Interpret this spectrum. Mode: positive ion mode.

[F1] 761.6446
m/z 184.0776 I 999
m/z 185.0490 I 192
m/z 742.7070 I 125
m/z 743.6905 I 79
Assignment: Ion formula probably C43H88N2O6P+. What was isolated is the M+2 isotope of that ion. tR 1316 s.

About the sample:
Sample origin: Homo sapiens
MS platform: LTQ Velos ETD
Material: cerebrospinal fluid
Method: lipidomics LC-MS/MS positive mode
Clinical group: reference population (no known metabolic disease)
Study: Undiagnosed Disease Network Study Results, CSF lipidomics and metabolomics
Tags: metabolomics, lipidomics, rare disease, undiagnosed diseases, cerebrospinal fluid
